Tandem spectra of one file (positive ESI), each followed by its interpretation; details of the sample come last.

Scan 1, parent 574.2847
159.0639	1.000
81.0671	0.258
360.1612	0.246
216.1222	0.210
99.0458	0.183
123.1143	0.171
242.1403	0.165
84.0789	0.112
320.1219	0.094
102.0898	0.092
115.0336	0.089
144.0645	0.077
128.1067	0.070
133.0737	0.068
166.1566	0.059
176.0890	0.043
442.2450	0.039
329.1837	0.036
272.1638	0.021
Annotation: Ion formula probably C27H44NO12+. RT 1075 s.
Peak formulas, by exact mass: m/z 320.1219 C9H22NO11+ | m/z 242.1403 C12H20NO4+ | m/z 216.1222 C10H18NO4+ | m/z 159.0639 C7H11O4+ | m/z 144.0645 C6H10NO3+ | m/z 128.1067 C7H14NO+ | m/z 102.0898 C5H12NO+ | m/z 84.0789 C5H10N+

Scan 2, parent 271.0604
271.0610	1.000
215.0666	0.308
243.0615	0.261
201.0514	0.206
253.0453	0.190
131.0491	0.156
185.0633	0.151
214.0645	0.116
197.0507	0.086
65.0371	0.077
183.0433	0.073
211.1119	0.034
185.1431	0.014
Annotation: The ion is C15H11O5+. RT 1140 s.

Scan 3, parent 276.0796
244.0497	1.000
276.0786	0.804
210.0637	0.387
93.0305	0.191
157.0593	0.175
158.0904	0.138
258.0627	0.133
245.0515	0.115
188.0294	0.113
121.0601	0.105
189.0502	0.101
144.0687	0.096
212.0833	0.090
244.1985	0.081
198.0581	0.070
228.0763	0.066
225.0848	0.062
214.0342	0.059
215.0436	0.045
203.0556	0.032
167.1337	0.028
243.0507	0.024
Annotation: Ion formula probably C13H14N3O2S+. RT 1046 s.

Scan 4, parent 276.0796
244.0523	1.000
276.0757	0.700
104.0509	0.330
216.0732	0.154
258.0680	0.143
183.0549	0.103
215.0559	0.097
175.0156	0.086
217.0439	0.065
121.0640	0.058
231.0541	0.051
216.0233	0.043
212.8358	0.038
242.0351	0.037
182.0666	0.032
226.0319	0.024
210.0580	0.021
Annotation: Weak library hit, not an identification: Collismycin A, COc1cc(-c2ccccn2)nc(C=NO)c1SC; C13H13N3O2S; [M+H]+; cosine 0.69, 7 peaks. Candidate ion formulas, none certain: C13H14N3O2S+ 0.81. The first would be C13H13N3O2S as [M+H]+. Assuming C13H14N3O2S+: fragment formulas: 258.0680 C13H12N3OS+, 244.0523 C12H10N3OS+, 217.0439 C11H9N2OS+, 216.0233 C10H6N3OS+, 183.0549 C11H7N2O+, 121.0640 C8H9O+. Neutral losses: H2O to 258.0680, CH4O to 244.0523. RT 1126 s.

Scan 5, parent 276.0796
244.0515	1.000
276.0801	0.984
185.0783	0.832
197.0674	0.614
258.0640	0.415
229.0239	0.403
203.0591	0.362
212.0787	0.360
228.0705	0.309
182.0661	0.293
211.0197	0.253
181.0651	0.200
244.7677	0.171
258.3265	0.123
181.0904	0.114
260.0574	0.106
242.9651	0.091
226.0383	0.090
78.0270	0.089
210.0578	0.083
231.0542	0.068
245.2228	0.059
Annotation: Ion formula probably C13H14N3O2S+. A better scan would help confirm this. Much of the strong signal is not assigned to this ion. RT 1044 s.

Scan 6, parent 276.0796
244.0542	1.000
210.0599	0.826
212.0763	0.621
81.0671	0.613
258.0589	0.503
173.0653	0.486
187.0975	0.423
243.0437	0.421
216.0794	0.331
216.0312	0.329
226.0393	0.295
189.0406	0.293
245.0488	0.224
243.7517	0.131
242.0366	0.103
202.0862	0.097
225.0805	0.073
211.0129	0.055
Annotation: Candidate ion formulas, none certain: C14H15NO3P+ 0.53. The first would be C14H14NO3P as [M+H]+. Neutral losses: CH4O to 244.0542. RT 1114 s.

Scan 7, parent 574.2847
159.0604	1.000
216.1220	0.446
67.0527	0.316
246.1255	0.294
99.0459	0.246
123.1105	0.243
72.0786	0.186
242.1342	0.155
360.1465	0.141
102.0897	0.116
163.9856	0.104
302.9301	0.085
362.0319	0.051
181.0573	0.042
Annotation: Ion formula probably C27H44NO12+. A better scan would help confirm this. Much of the strong signal is not assigned to this ion. RT 1049 s.

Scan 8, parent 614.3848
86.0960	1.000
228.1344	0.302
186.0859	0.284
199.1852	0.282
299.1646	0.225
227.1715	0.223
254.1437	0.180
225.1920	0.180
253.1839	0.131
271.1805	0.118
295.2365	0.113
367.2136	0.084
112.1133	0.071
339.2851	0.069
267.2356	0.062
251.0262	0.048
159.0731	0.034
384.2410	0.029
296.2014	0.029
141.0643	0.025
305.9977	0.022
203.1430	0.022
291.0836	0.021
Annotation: Low-mass fragments fit 112.1133 C7H14N+, 86.0960 C5H12N+. Often a marker: 86.0960 (leucine or isoleucine immonium); isomers are possible. RT 1098 s.

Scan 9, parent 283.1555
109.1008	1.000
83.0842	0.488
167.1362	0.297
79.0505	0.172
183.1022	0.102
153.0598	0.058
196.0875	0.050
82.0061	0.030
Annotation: Candidate ion formulas, none certain: C14H24N2O2P+ 0.08. Low-mass fragments fit 83.0842 C6H11+. RT 1131 s.

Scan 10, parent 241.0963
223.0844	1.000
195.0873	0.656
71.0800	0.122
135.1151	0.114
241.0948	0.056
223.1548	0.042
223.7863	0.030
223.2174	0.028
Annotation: Tentatively O=C(O)CCc1nccc2c1[nH]c1ccccc12 or a related isomer (C14H12N2O2, [M+H]+). A better scan would help confirm this. RT 1098 s.
Peak formulas, by exact mass: m/z 241.0948 C14H13N2O2+ precursor | m/z 223.0844 C14H11N2O+ loss of H2O
Candidates for C14H12N2O2 [M+H]+, with the chance of each: O=C(O)CCc1nccc2c1[nH]c1ccccc12 (0.42) | 1-[3-(hydroxymethyl)-9H-pyrido[3,4-b]indol-1-yl]ethanone, CC(=O)c1nc(CO)cc2c1[nH]c1ccccc12 (0.07) | 3-(5H-pyrido[4,3-b]indol-6-yl)propanoic acid, O=C(O)CCc1cccc2c1[nH]c1ccncc12 (0.03) | other (0.48)

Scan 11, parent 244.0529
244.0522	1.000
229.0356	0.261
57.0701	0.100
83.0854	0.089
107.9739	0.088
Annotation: Ion formula probably C12H10N3OS+. Possibly formed in the source. RT 1116 s.

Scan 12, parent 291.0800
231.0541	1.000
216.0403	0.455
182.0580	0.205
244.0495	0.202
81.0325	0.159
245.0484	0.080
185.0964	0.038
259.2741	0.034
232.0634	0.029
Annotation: The ion is C14H15N2O3S+. A better scan would help confirm this. Much of the strong signal is not assigned to this ion. RT 1107 s.

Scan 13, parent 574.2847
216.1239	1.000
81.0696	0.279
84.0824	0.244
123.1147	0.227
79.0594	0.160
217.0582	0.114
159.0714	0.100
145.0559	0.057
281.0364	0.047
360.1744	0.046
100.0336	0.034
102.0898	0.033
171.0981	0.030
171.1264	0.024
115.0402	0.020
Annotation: Ion formula probably C27H44NO12+. A better scan would help confirm this. RT 1050 s.
Peak formulas, by exact mass: m/z 216.1239 C10H18NO4+ | m/z 123.1147 C9H15+ | m/z 84.0824 C5H10N+ | m/z 81.0696 C6H9+

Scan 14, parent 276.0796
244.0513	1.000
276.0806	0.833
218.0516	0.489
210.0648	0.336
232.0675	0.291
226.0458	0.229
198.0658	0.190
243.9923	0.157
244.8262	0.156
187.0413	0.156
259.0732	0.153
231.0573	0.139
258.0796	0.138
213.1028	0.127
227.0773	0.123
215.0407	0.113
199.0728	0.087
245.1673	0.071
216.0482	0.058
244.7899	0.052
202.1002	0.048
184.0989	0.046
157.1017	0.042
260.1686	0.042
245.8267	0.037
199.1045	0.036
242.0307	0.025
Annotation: Likely Collismycin A, COc1cc(-c2ccccn2)nc(C=NO)c1SC (C13H13N3O2S, [M+H]+). RT 1088 s.
Peak formulas, by exact mass: m/z 276.0806 C13H14N3O2S+ precursor | m/z 244.0513 C12H10N3OS+ loss of CH4O | m/z 231.0573 C12H11N2OS+ loss of CH3NO | m/z 216.0482 C12H10NOS+ loss of CH4N2O | m/z 213.1028 C13H13N2O+ loss of HNOS | m/z 210.0648 C12H8N3O+ loss of CH6OS | m/z 198.0658 C11H8N3O+ loss of C2H6OS | m/z 157.1017 C12H13+
Candidates for C13H13N3O2S [M+H]+, with the chance of each: Collismycin A, COc1cc(-c2ccccn2)nc(C=NO)c1SC (0.83) | other (0.17)

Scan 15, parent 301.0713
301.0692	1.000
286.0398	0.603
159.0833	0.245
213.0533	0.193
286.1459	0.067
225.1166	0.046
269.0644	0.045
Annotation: The ion is C16H13O6+. A better scan would help confirm this. RT 1084 s.

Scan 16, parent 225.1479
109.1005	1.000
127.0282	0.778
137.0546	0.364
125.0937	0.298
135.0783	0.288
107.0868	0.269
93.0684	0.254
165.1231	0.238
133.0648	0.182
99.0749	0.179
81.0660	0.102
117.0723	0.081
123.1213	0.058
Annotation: The ion is C13H21O3+. A better scan would help confirm this. Much of the strong signal is not assigned to this ion. RT 1137 s.

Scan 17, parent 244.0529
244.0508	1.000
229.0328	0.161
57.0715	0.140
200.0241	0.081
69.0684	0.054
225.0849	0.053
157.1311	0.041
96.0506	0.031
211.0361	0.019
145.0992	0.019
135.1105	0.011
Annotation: Low-mass fragments fit 57.0715 C4H9+. RT 1074 s.

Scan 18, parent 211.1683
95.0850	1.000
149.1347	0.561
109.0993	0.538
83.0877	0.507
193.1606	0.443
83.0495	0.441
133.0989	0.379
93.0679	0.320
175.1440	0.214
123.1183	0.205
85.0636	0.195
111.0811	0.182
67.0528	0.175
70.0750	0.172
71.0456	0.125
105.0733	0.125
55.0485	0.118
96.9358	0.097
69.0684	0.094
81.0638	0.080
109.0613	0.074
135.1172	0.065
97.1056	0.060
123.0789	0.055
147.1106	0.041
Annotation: Ion formula probably C13H23O2+. RT 1141 s.
Peak formulas, by exact mass: m/z 193.1606 C13H21O+ loss of H2O | m/z 135.1172 C10H15+ loss of C3H8O2 | m/z 123.1183 C9H15+ loss of C4H8O2 | m/z 123.0789 C8H11O+ loss of C5H12O | m/z 111.0811 C7H11O+ | m/z 109.0993 C8H13+ | m/z 95.0850 C7H11+ | m/z 93.0679 C7H9+ | m/z 85.0636 C5H9O+ | m/z 83.0495 C5H7O+ | m/z 69.0684 C5H9+ | m/z 67.0528 C5H7+

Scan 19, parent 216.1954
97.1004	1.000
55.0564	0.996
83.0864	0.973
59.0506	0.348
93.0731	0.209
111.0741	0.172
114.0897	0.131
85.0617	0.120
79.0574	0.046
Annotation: Likely formula C12H25NO2 ([M+H]+, ion C12H26NO2+). RT 1101 s.
Peak formulas, by exact mass: m/z 114.0897 C6H12NO+ | m/z 97.1004 C7H13+ | m/z 83.0864 C6H11+ | m/z 59.0506 C3H7O+

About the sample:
Source: Streptomyces sp.
Mass spectrometer: 6530A Q-TOF LC/MS
Sample metadata: latitude and longitude as deposited: 26.59 N, 102.03 W
Study: Mexican Actinobacterial Isolates
Keywords: Streptomyces, Nocardia, Natural products
